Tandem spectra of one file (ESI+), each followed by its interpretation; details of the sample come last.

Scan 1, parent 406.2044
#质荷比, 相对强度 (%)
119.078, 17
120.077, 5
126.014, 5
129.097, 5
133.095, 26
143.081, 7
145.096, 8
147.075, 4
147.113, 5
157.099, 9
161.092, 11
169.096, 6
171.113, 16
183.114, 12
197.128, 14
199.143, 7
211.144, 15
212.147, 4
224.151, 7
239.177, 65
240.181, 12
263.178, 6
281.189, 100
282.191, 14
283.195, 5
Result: By mass alone: 171.113 C8H15N2O2+, 161.092 C6H13N2O3+. RT = 4.5 min

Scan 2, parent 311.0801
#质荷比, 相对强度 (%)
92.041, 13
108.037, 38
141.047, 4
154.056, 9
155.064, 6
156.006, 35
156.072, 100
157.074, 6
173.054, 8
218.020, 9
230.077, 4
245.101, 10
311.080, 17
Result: [M+H]+ of C12H14N4O4S; probably Sulfadimethoxine, COc1cc(NS(=O)(=O)c2ccc(N)cc2)nc(OC)n1 or a near isomer. RT = 4.8 min.
Possible structures for C12H14N4O4S [M+H]+ (probability): Sulfadimethoxine, COc1cc(NS(=O)(=O)c2ccc(N)cc2)nc(OC)n1, p=0.24; Sulfadoxine, COc1ncnc(NS(=O)(=O)c2ccc(N)cc2)c1OC, p=0.11; sulphamoprine, COc1cc(OC)nc(NS(=O)(=O)c2ccc(N)cc2)n1, p=0.03; other, p=0.62
Peak assignments: 141.047 C6H9N2S+ (loss of C6H6N2O4); 155.064 C7H11N2S+ (loss of C5H4N2O4); 311.080 C12H15N4O4S+ (precursor)

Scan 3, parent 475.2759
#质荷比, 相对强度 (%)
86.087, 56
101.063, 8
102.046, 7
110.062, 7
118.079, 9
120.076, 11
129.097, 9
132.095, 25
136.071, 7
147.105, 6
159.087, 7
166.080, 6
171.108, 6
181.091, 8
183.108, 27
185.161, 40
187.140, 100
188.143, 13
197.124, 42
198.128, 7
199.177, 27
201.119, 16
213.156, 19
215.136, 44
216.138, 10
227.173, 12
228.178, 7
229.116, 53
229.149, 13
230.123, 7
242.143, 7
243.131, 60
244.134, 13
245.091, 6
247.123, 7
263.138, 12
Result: Ion formula probably C21H39N4O8+. This spectrum alone may not be enough to confirm it. Much of the strong signal is not assigned to this ion. RT = 4.1 min

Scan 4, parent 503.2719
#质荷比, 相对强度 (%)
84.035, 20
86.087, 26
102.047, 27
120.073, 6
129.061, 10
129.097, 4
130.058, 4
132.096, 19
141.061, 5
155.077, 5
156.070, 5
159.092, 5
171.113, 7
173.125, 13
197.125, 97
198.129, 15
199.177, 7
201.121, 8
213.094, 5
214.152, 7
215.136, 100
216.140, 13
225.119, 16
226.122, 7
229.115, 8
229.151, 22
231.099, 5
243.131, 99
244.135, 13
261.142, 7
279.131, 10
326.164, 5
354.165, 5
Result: Ion formula probably C22H39N4O9+. This spectrum alone may not be enough to confirm it. RT = 4.1 min

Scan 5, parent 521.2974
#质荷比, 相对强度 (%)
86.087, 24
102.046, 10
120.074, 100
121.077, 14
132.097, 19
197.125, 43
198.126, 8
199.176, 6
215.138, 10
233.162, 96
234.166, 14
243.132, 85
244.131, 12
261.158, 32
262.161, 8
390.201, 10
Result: The ion is C26H41N4O7+. This scan alone may not settle the call. RT = 4.4 min

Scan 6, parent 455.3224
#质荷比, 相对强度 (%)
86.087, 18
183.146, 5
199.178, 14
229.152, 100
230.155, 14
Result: The ion is C23H43N4O5+. Much of the strong signal is not assigned to this ion. RT = 4.3 min

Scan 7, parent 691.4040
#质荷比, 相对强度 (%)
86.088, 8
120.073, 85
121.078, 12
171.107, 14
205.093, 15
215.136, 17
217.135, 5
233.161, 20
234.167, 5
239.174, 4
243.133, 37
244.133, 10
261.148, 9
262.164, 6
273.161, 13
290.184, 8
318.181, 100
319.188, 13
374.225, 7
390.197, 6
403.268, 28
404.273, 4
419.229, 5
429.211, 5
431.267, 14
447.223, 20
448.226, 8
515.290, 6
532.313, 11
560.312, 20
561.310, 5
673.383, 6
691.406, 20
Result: Ion formula probably C34H55N6O9+. RT = 4.7 min.
Peak assignments: 205.093 C6H13N4O4+; 217.135 C13H17N2O+; 233.161 C9H21N4O3+; 243.133 C11H19N2O4+; 244.133 C15H18NO2+; 261.148 C16H21O3+; 262.164 C12H24NO5+; 273.161 C16H21N2O2+; 318.181 C17H24N3O3+; 319.188 C15H23N6O2+; 374.225 C12H32N5O8+; 390.197 C15H28N5O7+; 431.267 C25H37NO5+•; 447.223 C22H31N4O6+; 515.290 C32H39N2O4+ (loss of C2H16N4O5); 532.313 C27H42N5O6+ (loss of C7H13NO3); 560.312 C33H42N3O5+ (loss of CH13N3O4); 691.406 C34H55N6O9+ (precursor)

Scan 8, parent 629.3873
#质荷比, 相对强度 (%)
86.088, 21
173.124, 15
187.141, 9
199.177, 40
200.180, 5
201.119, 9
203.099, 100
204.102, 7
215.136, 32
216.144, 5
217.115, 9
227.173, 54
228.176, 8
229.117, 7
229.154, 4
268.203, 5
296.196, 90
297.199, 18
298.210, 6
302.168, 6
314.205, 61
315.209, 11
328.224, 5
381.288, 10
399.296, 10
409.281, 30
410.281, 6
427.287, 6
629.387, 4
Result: Ion C29H53N6O9+, likely [M+H]+ of C29H52N6O9; structure open. RT = 4.1 min

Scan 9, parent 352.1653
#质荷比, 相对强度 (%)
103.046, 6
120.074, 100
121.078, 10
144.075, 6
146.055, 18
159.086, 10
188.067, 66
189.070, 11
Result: The ion is C20H22N3O3+. This scan alone may not settle the call. Much of the strong signal is not assigned to this ion. RT = 4.2 min

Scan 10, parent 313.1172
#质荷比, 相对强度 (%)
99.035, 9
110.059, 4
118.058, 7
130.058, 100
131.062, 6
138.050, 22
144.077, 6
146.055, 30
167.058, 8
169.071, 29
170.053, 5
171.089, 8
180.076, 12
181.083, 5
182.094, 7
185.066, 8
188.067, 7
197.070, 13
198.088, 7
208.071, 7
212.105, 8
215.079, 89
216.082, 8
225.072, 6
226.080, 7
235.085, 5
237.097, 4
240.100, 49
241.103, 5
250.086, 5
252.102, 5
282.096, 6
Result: Ion formula probably C17H17N2O4+. This scan alone may not settle the call. Much of the strong signal is not assigned to this ion. RT = 4.2 min

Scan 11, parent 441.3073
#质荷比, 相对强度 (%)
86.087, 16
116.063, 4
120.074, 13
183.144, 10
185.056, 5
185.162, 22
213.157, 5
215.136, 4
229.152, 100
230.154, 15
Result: Ion C22H41N4O5+, likely [M+H]+ of C22H40N4O5; structure open. Much of the strong signal is not assigned to this ion. RT = 4.2 min

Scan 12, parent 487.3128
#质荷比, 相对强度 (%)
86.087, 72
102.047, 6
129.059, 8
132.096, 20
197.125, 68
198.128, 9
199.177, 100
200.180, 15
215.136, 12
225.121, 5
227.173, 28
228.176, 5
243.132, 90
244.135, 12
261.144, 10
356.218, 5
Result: Ion C23H43N4O7+, likely [M+H]+ of C23H42N4O7; structure open. Much of the strong signal is not assigned to this ion. RT = 4.2 min

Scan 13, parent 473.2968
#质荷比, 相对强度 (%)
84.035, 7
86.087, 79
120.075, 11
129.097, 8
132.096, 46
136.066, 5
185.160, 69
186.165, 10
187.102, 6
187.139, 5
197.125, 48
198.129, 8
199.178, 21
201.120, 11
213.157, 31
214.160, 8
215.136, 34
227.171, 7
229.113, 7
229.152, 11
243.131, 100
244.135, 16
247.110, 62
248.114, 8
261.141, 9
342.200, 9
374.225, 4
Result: The ion is C22H41N4O7+. This scan alone may not settle the call. Much of the strong signal is not assigned to this ion. RT = 4.1 min

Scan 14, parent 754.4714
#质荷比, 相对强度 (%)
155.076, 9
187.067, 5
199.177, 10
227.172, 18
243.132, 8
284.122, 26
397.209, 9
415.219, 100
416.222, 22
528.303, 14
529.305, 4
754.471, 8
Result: Ion formula probably C36H64N7O10+. RT = 4.5 min.
Peak assignments: 397.209 C18H29N4O6+; 415.219 C18H31N4O7+; 528.303 C24H42N5O8+; 754.471 C36H64N7O10+ (precursor)

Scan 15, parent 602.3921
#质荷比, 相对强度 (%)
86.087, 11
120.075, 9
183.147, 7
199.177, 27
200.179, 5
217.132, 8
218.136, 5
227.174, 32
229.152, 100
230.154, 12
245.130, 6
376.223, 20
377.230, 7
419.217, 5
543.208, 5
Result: Ion formula probably C32H52N5O6+. This scan alone may not settle the call. RT = 4.7 min

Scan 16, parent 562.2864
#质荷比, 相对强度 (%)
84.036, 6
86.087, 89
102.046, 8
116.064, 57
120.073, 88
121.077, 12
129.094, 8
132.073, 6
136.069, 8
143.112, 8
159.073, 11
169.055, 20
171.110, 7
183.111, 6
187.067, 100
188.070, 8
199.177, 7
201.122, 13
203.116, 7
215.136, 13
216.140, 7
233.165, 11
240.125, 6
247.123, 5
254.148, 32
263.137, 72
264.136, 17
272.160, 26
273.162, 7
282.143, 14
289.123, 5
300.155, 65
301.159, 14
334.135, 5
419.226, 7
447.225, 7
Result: Ion C27H40N5O8+, likely [M+H]+ of C27H39N5O8; structure open. This scan alone may not settle the call. RT = 4.3 min.
Possible structures for C27H39N5O8 [M+H]+ (probability): CC(C)CC(NC(=O)CNC(=O)C(N)CCC(=O)O)C(=O)NC(Cc1ccccc1)C(=O)N1CCCC1C(=O)O (in silico), p=0.08; CCC(C)C(NC(=O)CNC(=O)C(N)CCC(=O)O)C(=O)NC(Cc1ccccc1)C(=O)N1CCCC1C(=O)O (in silico), p=0.04; other, p=0.88
Peak assignments: 233.165 C14H21N2O+; 240.125 C13H14N5+; 247.123 C17H15N2+; 264.136 C15H20O4+•; 272.160 C12H22N3O4+; 289.123 C20H17O2+; 300.155 C13H22N3O5+; 334.135 C11H20N5O7+; 447.225 C22H31N4O6+ (loss of C5H9NO2)

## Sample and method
Species: Kyphosus hawaiiensis
Mass spectrometer: maXis
Preparation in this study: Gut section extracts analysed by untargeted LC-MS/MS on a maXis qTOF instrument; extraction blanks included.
This injection: material: gut (foregut or midgut); setting: farmed; treatment: Sargassum diet
Dataset: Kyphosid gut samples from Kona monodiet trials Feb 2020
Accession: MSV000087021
